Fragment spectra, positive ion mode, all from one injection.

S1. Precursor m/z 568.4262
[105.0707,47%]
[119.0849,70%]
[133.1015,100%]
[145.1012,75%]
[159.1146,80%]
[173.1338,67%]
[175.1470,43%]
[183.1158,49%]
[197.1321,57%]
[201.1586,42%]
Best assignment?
Small ions: 145.1012 C11H13+, 133.1015 C10H13+, 119.0849 C9H11+, 105.0707 C8H9+. No formula scored well. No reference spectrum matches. RT = 13.5 min

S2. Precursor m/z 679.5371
[131.0648,11%]
[233.1730,8%] "C12H25O4+"
[308.2773,10%]
[326.3059,14%] "C20H40NO2+"
[458.8124,9%]
[520.5031,15%]
[538.5170,100%] "C34H68NO3+ loss of C2H8NO4P"
[539.5185,30%]
[540.5250,27%]
[661.4369,9%]
Best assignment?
A weak lead: PE-Cer 34:0;O3, C36H75N2O7P, [M+H]+. (p = 0.58). RT = 13.4 min

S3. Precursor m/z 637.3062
[327.2273,14%] "C15H36O5P+"
[335.2556,14%] "C21H35O3+"
[337.0235,45%]
[393.0855,40%] "C15H23O8P2+"
[469.1176,15%] "C21H27O8P2+ loss of C12H24"
[525.1783,33%] "C25H35O8P2+ loss of C8H16"
[526.1882,15%] "C25H36O8P2+•"
[581.2427,100%] "C29H43O8P2+ loss of C4H8"
[582.2473,37%]
[637.3064,27%] "C33H51O8P2+ (precursor)"
Identity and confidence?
Ion formula probably C33H51O8P2+. (p = 0.58). RT = 12.3 min.
Possible structures for C33H50O8P2 [M+H]+ (probability): CC(C)(C)c1ccc(OP2(=O)OCC3(CO2)COP(=O)(Oc2ccc(C(C)(C)C)cc2C(C)(C)C)OC3)c(C(C)(C)C)c1 47%; none of these 53%

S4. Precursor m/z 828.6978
[135.1101,20%]
[247.2433,26%] "C18H31+"
[264.2683,100%] "C18H34N+"
[265.2716,27%]
[282.2764,26%]
[384.3762,32%] "C28H48+•"
[630.6119,46%] "C46H78+•"
[631.6237,32%]
[648.6311,39%] "C42H82NO3+ loss of C6H12O6"
[810.6697,18%]
What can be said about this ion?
A weak lead: HexCer 42:1;O3, C48H93NO9, [M+H]+. A better scan would help confirm this. (p = 0.69). RT = 13.0 min

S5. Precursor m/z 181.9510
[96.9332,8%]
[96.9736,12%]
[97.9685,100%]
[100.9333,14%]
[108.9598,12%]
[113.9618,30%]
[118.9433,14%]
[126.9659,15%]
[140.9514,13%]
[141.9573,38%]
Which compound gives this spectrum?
Reads as inorganic or metal-containing ion. A better scan would help confirm this. (p = 0.78). RT = 16.6 min

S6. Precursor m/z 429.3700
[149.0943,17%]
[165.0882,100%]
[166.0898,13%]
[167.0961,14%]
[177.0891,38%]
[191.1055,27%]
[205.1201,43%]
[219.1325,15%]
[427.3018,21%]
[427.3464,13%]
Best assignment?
The ion is C29H49O2+. A better scan would help confirm this. Some main peaks are unassigned, so the spectrum may be mixed. RT = 14.3 min

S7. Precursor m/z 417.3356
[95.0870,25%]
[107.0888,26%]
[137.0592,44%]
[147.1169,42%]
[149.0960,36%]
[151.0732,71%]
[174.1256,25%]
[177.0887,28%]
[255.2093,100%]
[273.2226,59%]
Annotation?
The ion is C27H45O3+. RT = 12.6 min

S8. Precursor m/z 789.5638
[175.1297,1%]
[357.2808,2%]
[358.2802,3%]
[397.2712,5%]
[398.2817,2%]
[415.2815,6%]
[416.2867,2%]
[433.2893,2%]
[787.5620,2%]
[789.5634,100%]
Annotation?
Ion formula probably C48H78NaO7+. RT = 13.3 min

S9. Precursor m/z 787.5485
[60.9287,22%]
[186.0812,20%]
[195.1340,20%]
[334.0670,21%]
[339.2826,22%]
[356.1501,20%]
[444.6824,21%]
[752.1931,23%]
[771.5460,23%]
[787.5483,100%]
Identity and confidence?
Ion formula probably C48H76NaO7+. This ion alone may not settle the call. Some main peaks are unassigned, so the spectrum may be mixed. RT = 12.8 min

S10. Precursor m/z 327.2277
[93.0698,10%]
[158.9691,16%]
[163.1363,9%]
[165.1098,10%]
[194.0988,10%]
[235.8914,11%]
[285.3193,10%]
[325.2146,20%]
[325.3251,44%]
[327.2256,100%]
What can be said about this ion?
Small ions: 93.0698 C7H9+. No formula scored well. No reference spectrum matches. RT = 13.5 min

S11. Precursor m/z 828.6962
[247.2491,13%]
[252.2680,23%] "C17H34N+"
[264.2684,100%] "C18H34N+"
[265.2696,27%]
[282.2735,26%]
[366.3621,15%]
[630.6183,27%] "C42H80NO2+ loss of C6H14O7"
[632.6429,13%]
[648.6284,37%] "C42H82NO3+ loss of C6H12O6"
[649.6320,14%]
What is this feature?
Likely the lipid HexCer 42:1;O3 (C48H93NO9, [M+H]+). (p = 0.74). RT = 13.0 min

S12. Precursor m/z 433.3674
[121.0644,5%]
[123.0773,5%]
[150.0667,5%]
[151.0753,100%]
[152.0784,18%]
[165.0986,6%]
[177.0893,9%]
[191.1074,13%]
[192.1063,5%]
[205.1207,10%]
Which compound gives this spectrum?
Ranked ion formulas (unconfirmed): C28H49O3+ (44% of fragment height). The first would be C28H48O3 as [M+H]+. Under C28H49O3+: fragments: 205.1207 C13H17O2+, 191.1074 C12H15O2+, 177.0893 C11H13O2+, 151.0753 C9H11O2+, 121.0644 C8H9O+. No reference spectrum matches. RT = 12.9 min

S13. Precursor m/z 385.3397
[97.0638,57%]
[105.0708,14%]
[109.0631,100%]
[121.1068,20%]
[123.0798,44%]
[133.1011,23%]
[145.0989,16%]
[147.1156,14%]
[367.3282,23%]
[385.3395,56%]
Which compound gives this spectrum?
Mass differences fit H2O to 367.3282. Small ions: 133.1011 C10H13+, 105.0708 C8H9+. No formula scored well. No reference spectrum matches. RT = 14.7 min

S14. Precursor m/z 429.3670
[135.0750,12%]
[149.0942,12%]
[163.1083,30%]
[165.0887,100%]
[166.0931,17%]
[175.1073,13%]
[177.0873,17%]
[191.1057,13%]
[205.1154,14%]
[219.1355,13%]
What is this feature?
No formula scored well. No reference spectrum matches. RT = 14.5 min

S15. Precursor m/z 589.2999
[288.1477,11%] "C19H18N3+"
[289.1498,4%]
[299.1381,4%] "C17H19N2O3+"
[301.1531,100%] "C17H21N2O3+"
[302.1547,22%]
Identity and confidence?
[M+H]+ of C33H40N4O6; a weak lead is CCC1=C(C)C(=O)NC1=Cc1[nH]c(Cc2[nH]c(CC3=NC(=O)C(C)=C3CC)c(CCC(=O)O)c2C)c(C)c1CCC(=O)O or something close to it. Likely class: Tetrapyrroles and derivatives. (p = 0.50). RT = 13.4 min.
Possible structures for C33H40N4O6 [M+H]+ (probability): CCC1=C(C)C(=Cc2[nH]c(Cc3[nH]c(C=C4NC(=O)C(CC)=C4C)c(C)c3CCC(=O)O)c(CCC(=O)O)c2C)NC1=O 25%; CCC1=C(C)C(=Cc2[nH]c(Cc3[nH]c(C=C4NC(=O)C(C)=C4CC)c(C)c3CCC(=O)O)c(CCC(=O)O)c2C)NC1=O 20%; CCC1=C(C)C(=O)N=C1Cc1[nH]c(Cc2[nH]c(CC3=NC(=O)C(C)=C3CC)c(C)c2CCC(=O)O)c(CCC(=O)O)c1C 6%; CCC1=C(C)C(=O)NC1=Cc1[nH]c(Cc2[nH]c(CC3=NC(=O)C(C)=C3CC)c(CCC(=O)O)c2C)c(C)c1CCC(=O)O 4%; none of these 45%

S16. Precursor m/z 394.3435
[134.0951,25%] "C9H12N+"
[135.0979,3%]
[282.2158,1%]
[322.2477,5%]
[323.2568,5%]
[324.2627,2%]
[394.3434,100%] "C28H44N+ (precursor)"
What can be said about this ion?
[M+H]+ of C28H43N; a weak lead is DODPA, CC(C)(C)CC(C)(C)c1ccc(Nc2ccc(C(C)(C)CC(C)(C)C)cc2)cc1 or something close to it. A better scan would help confirm this. (p = 0.57). RT = 14.2 min.
Possible structures for C28H43N [M+H]+ (probability): DODPA, CC(C)(C)CC(C)(C)c1ccc(Nc2ccc(C(C)(C)CC(C)(C)C)cc2)cc1 40%; CCC(C)CC(C)(C)c1ccc(Nc2ccc(C(C)(C)CC(C)(C)C)cc2)cc1 3%; none of these 57%

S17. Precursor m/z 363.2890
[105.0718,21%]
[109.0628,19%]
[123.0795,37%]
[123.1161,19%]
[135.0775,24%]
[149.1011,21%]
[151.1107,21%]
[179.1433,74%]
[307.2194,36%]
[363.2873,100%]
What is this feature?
Ion formula probably C23H39O3+. Some main peaks are unassigned, so the spectrum may be mixed. RT = 13.3 min

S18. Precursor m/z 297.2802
[93.0706,27%] "C7H9+"
[95.0859,40%] "C7H11+"
[97.0653,38%] "C6H9O+"
[107.0859,88%] "C8H11+ loss of C11H26O2"
[109.1011,28%] "C8H13+ loss of C11H24O2"
[121.1008,79%] "C9H13+ loss of C10H24O2"
[135.1165,100%] "C10H15+ loss of C9H22O2"
[149.1322,66%] "C11H17+ loss of C8H20O2"
[163.1483,35%] "C12H19+ loss of C7H18O2"
[247.2418,34%] "C18H31+ loss of CH6O2"
What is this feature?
A weak lead: FA 18:1 methyl ester, C19H36O2, [M+H]+. (p = 0.57). RT = 12.0 min

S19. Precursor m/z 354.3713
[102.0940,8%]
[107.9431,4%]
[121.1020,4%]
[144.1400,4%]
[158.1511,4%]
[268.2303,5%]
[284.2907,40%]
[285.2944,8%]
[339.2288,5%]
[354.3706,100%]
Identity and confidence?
Ion formula probably C23H48NO+. RT = 13.9 min

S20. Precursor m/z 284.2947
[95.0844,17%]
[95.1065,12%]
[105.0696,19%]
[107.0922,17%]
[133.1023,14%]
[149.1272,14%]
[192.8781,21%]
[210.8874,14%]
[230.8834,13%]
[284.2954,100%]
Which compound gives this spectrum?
Ion formula probably C18H38NO+. Some main peaks are unassigned, so the spectrum may be mixed. RT = 12.6 min

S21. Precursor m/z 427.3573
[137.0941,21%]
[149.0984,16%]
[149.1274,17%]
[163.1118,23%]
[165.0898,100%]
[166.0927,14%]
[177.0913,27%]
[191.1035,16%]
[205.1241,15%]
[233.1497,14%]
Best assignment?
The ion is C29H47O2+. RT = 12.2 min

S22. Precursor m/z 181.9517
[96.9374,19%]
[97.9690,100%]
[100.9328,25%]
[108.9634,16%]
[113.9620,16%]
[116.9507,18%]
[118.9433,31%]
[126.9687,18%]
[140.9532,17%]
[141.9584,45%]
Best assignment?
Reads as inorganic or metal-containing ion. A better scan would help confirm this. (p = 0.78). RT = 16.5 min

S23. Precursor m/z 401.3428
[109.0678,5%]
[137.0597,100%] "C8H9O2+"
[138.0649,5%]
[151.0749,7%] "C9H11O2+"
[159.0827,4%]
[163.0747,14%] "C10H11O2+"
[177.0900,41%] "C11H13O2+"
[191.1064,14%] "C12H15O2+"
Identity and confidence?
The ion is C27H45O2+. A better scan would help confirm this. (p = 0.98). RT = 12.4 min.
Possible structures for C27H44O2 [M+H]+ (probability): CC(=CCCC1(C)CCc2cc(O)cc(C)c2O1)CCCC(C)CCCC(C)C 30%; none of these 70%

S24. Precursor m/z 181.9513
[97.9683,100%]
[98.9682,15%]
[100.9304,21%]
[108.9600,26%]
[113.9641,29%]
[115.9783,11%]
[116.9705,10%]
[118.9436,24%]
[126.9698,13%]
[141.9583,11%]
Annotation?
Reads as inorganic or metal-containing ion. (p = 0.80). RT = 16.5 min

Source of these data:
Source: Homo sapiens
Acquired on: maXis
Study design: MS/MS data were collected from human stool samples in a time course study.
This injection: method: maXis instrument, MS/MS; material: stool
Title: Human Stool Study from Human Stool
MassIVE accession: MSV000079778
